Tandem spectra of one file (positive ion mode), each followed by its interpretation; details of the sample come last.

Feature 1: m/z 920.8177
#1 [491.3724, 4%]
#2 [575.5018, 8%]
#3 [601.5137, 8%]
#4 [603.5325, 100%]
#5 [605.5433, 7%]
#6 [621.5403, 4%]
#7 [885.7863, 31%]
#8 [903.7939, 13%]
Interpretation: Tentative composition C57H110NO7+. Retention 9.7 min.
Annotated peaks: 885.7863 C57H105O6+ (loss of H2O + NH3) | 603.5325 C39H71O4+ | 575.5018 C37H67O4+ | 491.3724 C30H51O5+

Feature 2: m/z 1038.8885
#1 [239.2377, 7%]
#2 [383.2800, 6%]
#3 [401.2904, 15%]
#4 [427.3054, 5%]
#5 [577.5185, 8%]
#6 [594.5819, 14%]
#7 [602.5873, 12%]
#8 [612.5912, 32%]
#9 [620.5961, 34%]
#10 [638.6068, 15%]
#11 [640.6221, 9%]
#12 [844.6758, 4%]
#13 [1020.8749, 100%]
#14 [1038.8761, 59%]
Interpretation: C62H120NO10+; most likely C62H119NO10 as [M+H]+. No structure assigned. Class: Sphingolipids. (p = 0.96). Retention 9.7 min.
Ranked candidates for C62H119NO10 [M+H]+: 0.08 CCCCCCCCCCCCCC=CC(O)C(COC1OC(CO)C(O)C(O)C1OC(=O)CCCCCCCCCCCCCCC)NC(=O)C(O)CCCCCCCCCCCCCCCCCCCC | 0.05 CCCCCCCCCCCC=CC(O)C(COC1OC(CO)C(O)C(O)C1OC(=O)CCCCCCCCCCCCCCC)NC(=O)C(O)CCCCCCCCCCCCCCCCCCCCCC | 0.87 other
Annotated peaks: 1020.8749 C62H118NO9+ (loss of H2O) | 640.6221 C40H82NO4+ | 638.6068 C40H80NO4+ | 620.5961 C40H78NO3+ | 612.5912 C38H78NO4+ | 602.5873 C40H76NO2+ | 594.5819 C38H76NO3+ | 577.5185 C37H69O4+ | 427.3054 C24H43O6+ | 401.2904 C22H41O6+ | 383.2800 C22H39O5+ | 239.2377 C16H31O+

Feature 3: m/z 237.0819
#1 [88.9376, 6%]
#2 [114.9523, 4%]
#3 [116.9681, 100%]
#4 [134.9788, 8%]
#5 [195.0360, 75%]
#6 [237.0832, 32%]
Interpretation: Reads as calcium adduct ion (CaC8H21O3S+). (p = 0.93). Retention 9.7 min.

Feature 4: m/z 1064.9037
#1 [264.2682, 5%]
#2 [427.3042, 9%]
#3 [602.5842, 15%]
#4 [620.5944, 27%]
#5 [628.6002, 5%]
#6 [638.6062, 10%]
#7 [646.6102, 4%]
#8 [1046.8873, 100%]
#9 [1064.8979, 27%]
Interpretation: C64H122NO10+; most likely C64H121NO10 as [M+H]+. No structure assigned. Retention 9.8 min.

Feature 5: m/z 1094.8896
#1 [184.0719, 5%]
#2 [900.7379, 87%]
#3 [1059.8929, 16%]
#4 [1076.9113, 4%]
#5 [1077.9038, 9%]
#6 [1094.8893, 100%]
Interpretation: Likely the lipid HexCer 60:5;O3 (C66H121NO9, [M+Na]+). This ion alone may not settle the call. (p = 0.86). Retention 9.8 min.
Annotated peaks: 1094.8893 precursor | 184.0719 C10H11NNaO+

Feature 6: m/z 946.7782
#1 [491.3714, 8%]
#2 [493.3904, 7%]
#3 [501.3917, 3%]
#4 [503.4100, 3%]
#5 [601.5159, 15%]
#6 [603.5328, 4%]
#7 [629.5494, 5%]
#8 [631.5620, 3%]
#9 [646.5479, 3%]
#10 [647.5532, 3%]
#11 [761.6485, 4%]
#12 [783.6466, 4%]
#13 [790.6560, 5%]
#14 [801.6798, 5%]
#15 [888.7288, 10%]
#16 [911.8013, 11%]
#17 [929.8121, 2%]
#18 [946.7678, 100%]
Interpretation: Tentative composition C61H102NO6+. Retention 9.8 min.

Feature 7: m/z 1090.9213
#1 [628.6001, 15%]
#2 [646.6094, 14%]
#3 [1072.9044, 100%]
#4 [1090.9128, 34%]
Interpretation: Tentatively CCCCCCC=CCCCCCCCCCC(=O)OC1C(OCC(NC(=O)C(O)CCCCCCCCCCCCCCC=CCCCCCCCC)C(O)C=CCCCCCCCCCCC)OC(CO)C(O)C1O or a related isomer (C66H123NO10, [M+H]+). Class: Sphingolipids. (p = 0.53). Retention 9.8 min.
Ranked candidates for C66H123NO10 [M+H]+: 0.30 CCCCCCC=CCCCCCCCCCC(=O)OC1C(OCC(NC(=O)C(O)CCCCCCCCCCCCC=CCCCCCCCC)C(O)C=CCCCCCCCCCCCCC)OC(CO)C(O)C1O | 0.05 CCCCCCC=CCCCCCCCCCC(=O)OC1C(OCC(NC(=O)C(O)CCCCCCCCCCCCCCC=CCCCCCCCC)C(O)C=CCCCCCCCCCCC)OC(CO)C(O)C1O | 0.65 other
Annotated peaks: 1090.9128 precursor | 1072.9044 C66H122NO9+ (loss of H2O) | 646.6094 C42H80NO3+

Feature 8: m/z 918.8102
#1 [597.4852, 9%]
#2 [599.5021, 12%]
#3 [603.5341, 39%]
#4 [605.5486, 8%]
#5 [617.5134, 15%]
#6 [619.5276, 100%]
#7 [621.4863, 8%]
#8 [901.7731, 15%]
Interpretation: Tentative composition C57H108NO7+. Retention 9.8 min.
Annotated peaks: 619.5276 C39H71O5+ | 617.5134 C39H69O5+ | 605.5486 C39H73O4+ | 603.5341 C39H71O4+

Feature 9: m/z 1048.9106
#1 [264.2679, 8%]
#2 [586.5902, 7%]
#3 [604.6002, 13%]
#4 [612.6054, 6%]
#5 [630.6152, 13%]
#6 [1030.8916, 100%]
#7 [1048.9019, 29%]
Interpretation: Tentative composition C64H122NO9+. Retention 9.9 min.

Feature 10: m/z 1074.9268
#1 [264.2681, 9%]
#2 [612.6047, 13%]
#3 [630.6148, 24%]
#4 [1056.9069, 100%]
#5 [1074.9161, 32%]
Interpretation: C66H124NO9+; most likely C66H123NO9 as [M+H]+. No structure assigned. Retention 9.9 min.

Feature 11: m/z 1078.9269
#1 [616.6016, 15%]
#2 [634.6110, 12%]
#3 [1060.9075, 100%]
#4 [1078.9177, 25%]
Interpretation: C65H124NO10+; most likely C65H123NO10 as [M+H]+. No structure assigned. Class: Sphingolipids. (p = 0.97). Retention 9.9 min.
Ranked candidates for C65H123NO10 [M+H]+: 0.23 CCCCCCC=CCCCCCCCCCC(=O)OC1C(OCC(NC(=O)C(O)CCCCCCCCCCCCCCCCCCCCCC)C(O)C=CCCCCCCCCCCCC)OC(CO)C(O)C1O | 0.03 CCCCCCCCC=CCCCCCCCC(=O)OC1C(OCC(NC(=O)C(O)CCCCCCCCCCCCCCCCCCCCC)C(O)C=CCCCCCCCCCCCCC)OC(CO)C(O)C1O (in silico) | 0.74 other
Annotated peaks: 1078.9177 precursor | 1060.9075 C65H122NO9+ (loss of H2O) | 634.6110 C41H80NO3+ | 616.6016 C41H78NO2+

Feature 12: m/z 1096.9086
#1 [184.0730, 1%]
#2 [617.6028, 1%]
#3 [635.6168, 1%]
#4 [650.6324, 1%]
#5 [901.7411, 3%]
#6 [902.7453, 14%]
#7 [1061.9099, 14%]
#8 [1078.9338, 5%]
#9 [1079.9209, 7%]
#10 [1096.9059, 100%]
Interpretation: The ion is C66H123NNaO9+. This ion alone may not settle the call. Retention 10.0 min.

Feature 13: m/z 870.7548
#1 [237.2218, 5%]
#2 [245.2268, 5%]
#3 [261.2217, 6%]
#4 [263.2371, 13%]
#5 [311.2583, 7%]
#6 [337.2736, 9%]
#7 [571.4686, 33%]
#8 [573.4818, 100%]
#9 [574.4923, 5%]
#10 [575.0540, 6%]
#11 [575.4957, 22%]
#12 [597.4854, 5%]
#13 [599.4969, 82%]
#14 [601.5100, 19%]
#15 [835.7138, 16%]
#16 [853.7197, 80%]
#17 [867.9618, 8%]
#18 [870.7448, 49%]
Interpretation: The ion is C55H100NO6+. Retention 10.0 min.

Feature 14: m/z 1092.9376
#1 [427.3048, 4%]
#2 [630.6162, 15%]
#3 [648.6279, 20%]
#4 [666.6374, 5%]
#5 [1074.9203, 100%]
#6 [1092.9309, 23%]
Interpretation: C66H126NO10+; most likely C66H125NO10 as [M+H]+. No structure assigned. Class: Sphingolipids. (p = 0.99). Retention 10.0 min.
Ranked candidates for C66H125NO10 [M+H]+: 0.15 CCCCCCC=CCCCCCCCCCC(=O)OC1C(OCC(NC(=O)C(O)CCCCCCCCCCCCCCCCCCCCCC)C(O)C=CCCCCCCCCCCCCC)OC(CO)C(O)C1O | 0.85 other
Annotated peaks: 1092.9309 precursor | 1074.9203 C66H124NO9+ (loss of H2O) | 666.6374 C42H84NO4+ | 648.6279 C42H82NO3+ | 630.6162 C42H80NO2+ | 427.3048 C24H43O6+

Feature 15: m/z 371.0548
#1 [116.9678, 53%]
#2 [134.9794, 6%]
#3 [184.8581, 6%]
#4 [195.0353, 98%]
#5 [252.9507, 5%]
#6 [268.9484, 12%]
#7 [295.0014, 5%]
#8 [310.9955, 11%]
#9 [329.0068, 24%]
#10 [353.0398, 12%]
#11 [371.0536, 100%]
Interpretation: Reads as metal adduct ion. A better scan would help confirm this. (p = 0.74). Retention 10.0 min.

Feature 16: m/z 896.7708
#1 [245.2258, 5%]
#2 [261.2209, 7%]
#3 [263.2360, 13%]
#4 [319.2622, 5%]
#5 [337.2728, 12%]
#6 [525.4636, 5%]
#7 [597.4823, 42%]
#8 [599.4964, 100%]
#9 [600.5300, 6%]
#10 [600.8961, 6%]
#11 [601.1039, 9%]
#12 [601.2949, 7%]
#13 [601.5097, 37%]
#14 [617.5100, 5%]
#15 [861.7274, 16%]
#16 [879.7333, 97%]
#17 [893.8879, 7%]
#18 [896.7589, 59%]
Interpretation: The ion is C57H102NO6+. Retention 10.1 min.

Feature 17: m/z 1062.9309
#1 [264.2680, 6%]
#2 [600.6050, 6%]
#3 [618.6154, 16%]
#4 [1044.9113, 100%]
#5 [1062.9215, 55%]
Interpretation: C65H124NO9+; most likely C65H123NO9 as [M+H]+. No structure assigned. A better scan would help confirm this. (p = 0.84). Retention 10.1 min.
Ranked candidates for C65H123NO9 [M+H]+: 0.07 CCCCCCC=CCCCCCCCCCC(=O)OC1C(OCC(NC(=O)CCCCCCCCCCCCCCCCCCCCCC)C(O)C=CCCCCCCCCCCCCC)OC(CO)C(O)C1O (in silico) | 0.03 CCCCCCCCC=CCCCCCCCC(=O)OCC1OC(OCC(NC(=O)CCCCCCCCCCCCCCCCCCCCCC)C(O)C=CCCCCCCCCCCCCC)C(O)C(O)C1O (in silico) | 0.90 other
Annotated peaks: 1062.9215 precursor | 1044.9113 C65H122NO8+ (loss of H2O) | 618.6154 C41H80NO2+ | 600.6050 C41H78NO+ | 264.2680 C18H34N+

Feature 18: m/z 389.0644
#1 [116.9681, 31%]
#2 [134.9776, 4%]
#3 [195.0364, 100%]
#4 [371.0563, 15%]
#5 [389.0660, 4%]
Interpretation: The ion at 195.0364 would be the monomer if this is a proton-bound dimer. Losses from the precursor: H2O to 371.0563. Candidate ion formulas, none certain: C13H18N4O6PS+ (score 0.08, explains 100%). Retention 10.1 min.

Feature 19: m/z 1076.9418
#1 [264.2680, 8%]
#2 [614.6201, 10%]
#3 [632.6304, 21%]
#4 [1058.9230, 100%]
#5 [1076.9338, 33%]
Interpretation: The ion is C66H126NO9+. Retention 10.2 min.

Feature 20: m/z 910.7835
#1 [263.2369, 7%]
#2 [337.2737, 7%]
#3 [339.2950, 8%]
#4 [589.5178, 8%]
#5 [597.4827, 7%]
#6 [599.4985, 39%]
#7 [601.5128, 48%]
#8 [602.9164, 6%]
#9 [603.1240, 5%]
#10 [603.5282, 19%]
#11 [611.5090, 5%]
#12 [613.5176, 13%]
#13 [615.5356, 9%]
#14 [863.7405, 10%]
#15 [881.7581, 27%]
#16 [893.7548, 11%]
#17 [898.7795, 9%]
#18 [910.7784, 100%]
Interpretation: The ion is C58H104NO6+. Retention 10.3 min.

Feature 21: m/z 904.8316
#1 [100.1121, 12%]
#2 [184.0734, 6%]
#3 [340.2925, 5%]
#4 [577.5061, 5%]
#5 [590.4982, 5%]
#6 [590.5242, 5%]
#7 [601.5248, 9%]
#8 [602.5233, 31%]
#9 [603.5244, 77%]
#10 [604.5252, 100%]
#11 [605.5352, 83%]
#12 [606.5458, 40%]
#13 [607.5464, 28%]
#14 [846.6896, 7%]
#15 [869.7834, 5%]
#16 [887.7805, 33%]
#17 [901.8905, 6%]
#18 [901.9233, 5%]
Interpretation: The ion is C57H110NO6+. Class: Glycerolipids. (p = 0.94). Retention 10.4 min.
Annotated peaks: 606.5458 C38H72NO4+ | 605.5352 C38H71NO4+• | 603.5244 C38H69NO4+• | 602.5233 C39H70O4+•

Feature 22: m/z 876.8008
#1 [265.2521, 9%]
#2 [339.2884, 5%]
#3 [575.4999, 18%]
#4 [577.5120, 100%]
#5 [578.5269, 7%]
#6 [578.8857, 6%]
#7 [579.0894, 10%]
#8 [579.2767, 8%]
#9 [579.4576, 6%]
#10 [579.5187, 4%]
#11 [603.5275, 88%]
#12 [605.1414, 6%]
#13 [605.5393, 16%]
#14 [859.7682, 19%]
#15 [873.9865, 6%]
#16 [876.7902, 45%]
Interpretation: Tentative composition C55H106NO6+. The call may need more than this one scan. Retention 10.6 min.

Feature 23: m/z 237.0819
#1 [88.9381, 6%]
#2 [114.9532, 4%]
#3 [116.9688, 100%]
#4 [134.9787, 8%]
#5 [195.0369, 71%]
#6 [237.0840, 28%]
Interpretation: Reads as calcium adduct ion (CaC8H21O3S+). (p = 0.93). Retention 10.8 min.

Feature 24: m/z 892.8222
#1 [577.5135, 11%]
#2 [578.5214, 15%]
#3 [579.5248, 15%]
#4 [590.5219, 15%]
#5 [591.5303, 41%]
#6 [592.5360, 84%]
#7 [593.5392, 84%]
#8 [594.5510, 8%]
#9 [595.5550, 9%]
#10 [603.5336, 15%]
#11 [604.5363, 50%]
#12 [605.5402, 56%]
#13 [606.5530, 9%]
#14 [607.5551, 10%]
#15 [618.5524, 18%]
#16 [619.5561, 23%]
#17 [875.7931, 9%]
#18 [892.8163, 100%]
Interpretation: The ion is C56H108NO6+. What was isolated is the M+2 isotope of that ion. Retention 10.8 min.

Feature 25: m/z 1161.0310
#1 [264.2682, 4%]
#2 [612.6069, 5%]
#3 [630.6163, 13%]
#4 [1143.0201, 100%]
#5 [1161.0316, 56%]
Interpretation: C72H138NO9+; most likely C72H137NO9 as [M+H]+. No structure assigned. (p = 0.76). Retention 10.8 min.
Annotated peaks: 1161.0316 precursor | 1143.0201 C72H136NO8+ (loss of H2O) | 264.2682 C18H34N+

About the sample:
Sample origin: Mus musculus
Sample metadata: genotype: wild type; strain: BKS (C57BLKS/J); material: sciatic nerve; method: QTOF positive mode; time: 36 weeks of age; treatment: high-fat diet (54% kcal lard)
Data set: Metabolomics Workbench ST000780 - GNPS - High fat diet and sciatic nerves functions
